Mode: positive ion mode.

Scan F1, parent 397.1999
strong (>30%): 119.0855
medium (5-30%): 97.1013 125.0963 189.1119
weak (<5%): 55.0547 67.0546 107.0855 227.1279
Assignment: Formula candidates: C24H29O5+ (93% of fragment height); C16H33N2O7S+ (97% of fragment height). Assuming C24H29O5+: main product ions: 227.1279 C12H19O4+, 189.1119 C9H17O4+, 125.0963 C8H13O+, 119.0855 C9H11+, 107.0855 C8H11+, 97.1013 C7H13+, 67.0546 C5H7+, 55.0547 C4H7+. Retention time: 5.6 min.

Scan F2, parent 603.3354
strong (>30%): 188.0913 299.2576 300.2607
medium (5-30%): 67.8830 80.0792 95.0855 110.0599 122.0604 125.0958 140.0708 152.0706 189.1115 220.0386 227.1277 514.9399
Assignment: Ion formula C30H51O12+; adduct and structure open. A better scan would help confirm this. Much of the strong signal is not assigned to this ion. Retention time: 5.6 min.

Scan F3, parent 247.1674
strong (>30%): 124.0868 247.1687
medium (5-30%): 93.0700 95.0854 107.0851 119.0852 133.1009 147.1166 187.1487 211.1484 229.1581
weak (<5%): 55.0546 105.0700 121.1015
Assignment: The ion at 124.0868 would be the monomer if this is a proton-bound dimer. Small ions: 147.1166 C11H15+, 133.1009 C10H13+, 124.0868 C6H10N3+, 119.0852 C9H11+, 107.0851 C8H11+, 95.0854 C7H11+, 93.0700 C7H9+. Retention time: 5.7 min.

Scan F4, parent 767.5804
strong (>30%): 357.2787 [C24H37O2+]
medium (5-30%): 339.2682 [C24H35O+] 358.2803
weak (<5%): 109.1013 [C8H13+] 147.1169 149.1328 161.1318 [C12H17+] 195.1381 [C12H19O2+] 201.1635 215.1800 [C16H23+] 229.1946 243.2110 247.1696 275.2008 [C18H27O2+] 321.2565
Assignment: [M+H]+ of C48H78O7; a weak lead is CC(CCC(=O)OC1CCC2(C)C(CCC3C2CC(O)C2(C)C(C(C)CCC(=O)O)CCC32)C1)C1CCC2C3CCC4CC(O)CCC4(C)C3CC(O)C12C or something close to it. (p = 0.51). Retention time: 5.7 min.

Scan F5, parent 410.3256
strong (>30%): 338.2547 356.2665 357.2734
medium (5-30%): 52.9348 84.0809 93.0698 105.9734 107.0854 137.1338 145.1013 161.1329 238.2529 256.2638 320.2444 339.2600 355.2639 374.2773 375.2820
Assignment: Ion formula C24H44NO4+; adduct and structure open. Much of the strong signal is not assigned to this ion. Retention time: 5.8 min.

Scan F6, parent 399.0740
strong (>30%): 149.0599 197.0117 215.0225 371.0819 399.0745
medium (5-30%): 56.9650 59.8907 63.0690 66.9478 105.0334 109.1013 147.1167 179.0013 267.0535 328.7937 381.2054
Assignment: Small ions: 147.1167 C11H15+, 109.1013 C8H13+. Retention time: 5.8 min.

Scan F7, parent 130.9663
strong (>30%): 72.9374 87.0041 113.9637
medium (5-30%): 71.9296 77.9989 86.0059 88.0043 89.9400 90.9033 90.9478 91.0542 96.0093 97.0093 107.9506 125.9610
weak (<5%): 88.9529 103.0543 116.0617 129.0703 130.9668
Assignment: Likely inorganic or metal-containing ion. (p = 0.80). Retention time: 5.8 min.

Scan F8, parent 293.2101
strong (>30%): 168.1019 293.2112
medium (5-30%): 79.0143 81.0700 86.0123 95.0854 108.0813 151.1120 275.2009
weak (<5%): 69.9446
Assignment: Best ion formula, uncertain: C18H29O3+. A better scan would help confirm this. Retention time: 5.9 min.

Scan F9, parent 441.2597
strong (>30%): 98.9842 [H4O4P+] 155.0104 [C3H8O5P+]
medium (5-30%): 69.0702 [C5H9+] 81.0700 [C6H9+] 83.0857 [C6H11+] 95.0857 [C7H11+] 97.1013 [C7H13+] 173.0213 [C3H10O6P+] 229.0467 [C6H14O7P+] 299.2580 [C18H35O3+]
weak (<5%): 57.0704 [C4H9+] 204.1833
Assignment: A weak lead: LPG O-14:1, C20H41O8P, [M+H]+. (p = 0.64). Retention time: 5.9 min.

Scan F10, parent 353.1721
strong (>30%): 67.0546 [C5H7+] 81.0701 [C6H9+] 93.0699 [C7H9+] 95.0856 [C7H11+] 121.1012 [C9H13+] 243.2111 261.2208 307.1674 [C19H24NaO2+ (CH2O2 lost)] 353.1722 [C20H26NaO4+ precursor]
medium (5-30%): 71.0862 [C5H11+] 79.0544 [C6H7+] 107.0857 [C8H11+] 107.9702 109.1012 [C8H13+] 123.1165 [C9H15+] 131.0857 [C10H11+] 133.1017 [C10H13+] 135.1171 [C10H15+] 145.1013 [C11H13+] 147.1163 [C11H15+] 149.1330 [C11H17+] 159.1171 [C12H15+] 161.1329 [C12H17+] 163.1475 [C12H19+] 173.1327 [C13H17+] 230.1414 286.1945 346.3766
Assignment: Ion C20H26NaO4+, likely [M+Na]+ of C20H26O4; structure open. (p = 0.78). Retention time: 5.9 min.
Chance of each structure for C20H26O4 [M+Na]+: Carnosol, CC(C)c1cc2c(c(O)c1O)C13CCCC(C)(C)C1CC2OC3=O, p=0.20; something else, p=0.80

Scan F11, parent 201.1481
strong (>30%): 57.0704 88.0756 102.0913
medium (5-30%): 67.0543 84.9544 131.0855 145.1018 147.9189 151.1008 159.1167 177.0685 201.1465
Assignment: Ion formula C11H21O3+; adduct and structure open. A better scan would help confirm this. Retention time: 5.9 min.

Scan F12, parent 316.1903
strong (>30%): 86.0965 [C5H12N+ (*N1CCCCC1)] 135.0441 [C8H7O2+] 316.1909 [C19H26NO3+ precursor]
medium (5-30%): 110.1000 112.0754 [C6H10NO+ (*C(=O)N1CCCCC1)] 183.0792 213.0915 [C14H13O2+] 231.0999 258.1039 302.7367
Assignment: Likely piperettine, O=C(CCCCC=Cc1ccc2c(c1)OCO2)N1CCCCC1 (C19H25NO3, [M+H]+). (p = 0.77). Retention time: 6.0 min.
Chance of each structure for C19H25NO3 [M+H]+: piperettine, O=C(CCCCC=Cc1ccc2c(c1)OCO2)N1CCCCC1, p=0.77; something else, p=0.23

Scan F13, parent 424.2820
strong (>30%): 252.2687 [C17H34N+] 270.2782 [C17H36NO+]
medium (5-30%): 84.0808 [C5H10N+] 364.6909 395.2104 406.2711 [C20H41NO5P+ (H2O lost)] 424.2831 [C20H43NO6P+ precursor]
Assignment: Ion C20H43NO6P+, likely [M+H]+ of C20H42NO6P; structure open. Likely class: Glycerophospholipids. (p = 0.89). Retention time: 6.0 min.

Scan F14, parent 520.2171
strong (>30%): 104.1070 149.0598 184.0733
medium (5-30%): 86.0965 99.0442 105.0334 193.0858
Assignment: Formula candidates: C26H34NO10+ (80% of fragment height). Assuming C26H34NO10+: peaks explained: 193.0858 C11H13O3+, 149.0598 C9H9O2+, 105.0334 C7H5O+, 99.0442 C5H7O2+. Retention time: 6.0 min.

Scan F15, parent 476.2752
strong (>30%): 313.2755 433.2316 [C19H39NaO7P+ (C2H5N lost)]
medium (5-30%): 53.0148 102.9675 120.9658 152.1271 415.2213 [C19H37NaO6P+ (C2H7NO lost)] 434.2337
Assignment: A weak lead: LPE 16:0, C21H44NO7P, [M+Na]+. A better scan would help confirm this. (p = 0.61). Retention time: 6.1 min.

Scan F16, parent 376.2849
strong (>30%): 107.0492 [C7H7O+] 168.1021 [C9H14NO2+]
medium (5-30%): 121.1017 [C9H13+] 133.0650 [C9H9O+]
weak (<5%): 76.0996 100.9512 109.1020 [C8H13+] 175.9152
Assignment: Ion C23H38NO3+, likely [M+H]+ of C23H37NO3; structure open. Likely class: Benzene and substituted derivatives. (p = 0.87). Retention time: 6.2 min.
Chance of each structure for C23H37NO3 [M+H]+: CCCCC=CCCCCCCCC(=O)NC(CO)Cc1ccc(O)cc1 (in silico), p=0.15; something else, p=0.85

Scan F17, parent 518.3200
strong (>30%): 104.1070 [C5H14NO+] 459.2470 [C21H41NaO7P+ (C3H9N lost)]
medium (5-30%): 86.0967 [C5H12N+] 146.9820 [C2H5NaO4P+]
weak (<5%): 67.0546
Assignment: Likely the lipid LPC 16:0 (C24H50NO7P, [M+Na]+). (p = 0.72). Retention time: 6.2 min.

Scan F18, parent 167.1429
strong (>30%): 69.0702 [C5H9+ (C6H10O lost)] 81.0700 [C6H9+ (C5H10O lost)] 83.0856 [C6H11+ (C5H8O lost)] 84.9598 93.0699 [C7H9+ (C4H10O lost)] 107.0855 [C8H11+ (C3H8O lost)] 149.1326 [C11H17+ (H2O lost)] 167.1431 [C11H19O+ precursor]
medium (5-30%): 55.0547 [C4H7+] 57.0339 [C3H5O+] 67.0546 [C5H7+] 71.0494 [C4H7O+ (C7H12 lost)] 79.0544 [C6H7+ (C5H12O lost)] 83.0493 [C5H7O+ (C6H12 lost)] 85.0648 [C5H9O+ (C6H10 lost)] 95.0854 [C7H11+ (C4H8O lost)] 97.0648 [C6H9O+ (C5H10 lost)] 97.1011 [C7H13+ (C4H6O lost)] 102.9478 102.9703 109.1011 [C8H13+ (C3H6O lost)] 111.0805 [C7H11O+ (C4H8 lost)] 120.9807 121.1010 [C9H13+ (C2H6O lost)] 123.1168 [C9H15+ (C2H4O lost)] 124.0869 125.0818 125.0960 [C8H13O+ (C3H6 lost)]
Assignment: Ion formula C11H19O+; adduct and structure open. (p = 1.00). Retention time: 6.2 min.

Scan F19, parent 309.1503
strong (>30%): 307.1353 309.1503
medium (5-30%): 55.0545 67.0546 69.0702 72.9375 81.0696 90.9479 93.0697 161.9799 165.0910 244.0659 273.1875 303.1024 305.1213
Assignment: Small ions: 165.0910 C10H13O2+, 93.0697 C7H9+, 81.0696 C6H9+, 69.0702 C5H9+, 67.0546 C5H7+, 55.0545 C4H7+. Retention time: 6.2 min.

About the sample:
Source: Homo sapiens
Instrument: Q Exactive
Time: visit 1
Material: stool
Extract: ethanol-water (9:1)
Method: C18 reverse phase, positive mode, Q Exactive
Treatment: sleep restriction/sleep loss
Title: ONR Primary - Stool
